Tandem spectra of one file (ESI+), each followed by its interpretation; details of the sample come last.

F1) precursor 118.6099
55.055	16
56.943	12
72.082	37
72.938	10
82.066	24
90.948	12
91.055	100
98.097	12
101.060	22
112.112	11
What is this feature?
Unassigned. RT 9.2 min.

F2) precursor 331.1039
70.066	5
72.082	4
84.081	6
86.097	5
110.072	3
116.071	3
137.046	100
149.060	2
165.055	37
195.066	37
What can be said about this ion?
Tentative formulas, best first: C15H15N4O5+, score 0.62. The first would be C15H14N4O5 as [M+H]+. Under C15H15N4O5+: assigned ions: 195.066 C10H11O4+, 165.055 C9H9O3+, 137.046 C5H5N4O+, 84.081 C5H10N+, 70.066 C4H8N+. RT 9.2 min.

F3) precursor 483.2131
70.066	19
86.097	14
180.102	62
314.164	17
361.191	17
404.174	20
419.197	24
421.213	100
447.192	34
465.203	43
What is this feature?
Ion C26H31N2O7+, likely [M+H]+ of C26H30N2O7; structure open. Confidence 0.87. RT 9.2 min.
Peak formulas, by exact mass: 465.203: C26H29N2O6+ loss of H2O | 447.192: C26H27N2O5+ loss of 2 H2O | 421.213: C25H29N2O4+ loss of CH2O3 | 419.197: C25H27N2O4+ loss of CH2O2 + H2O | 404.174: C21H26NO7+ loss of C5H5N | 361.191: C23H25N2O2+ loss of C3H6O5 | 314.164: C18H22N2O3+• | 180.102: C10H14NO2+ | 86.097: C5H12N+ | 70.066: C4H8N+

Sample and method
Organism or sample type: Mus musculus
MS platform: Q-Exactive
Study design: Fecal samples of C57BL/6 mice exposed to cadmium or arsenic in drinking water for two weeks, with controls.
This injection: method: nanoLC Q-Exactive positive DDA; strain: C57BL/6; material: feces; time: 2 weeks exposure; medium: drinking water
Project: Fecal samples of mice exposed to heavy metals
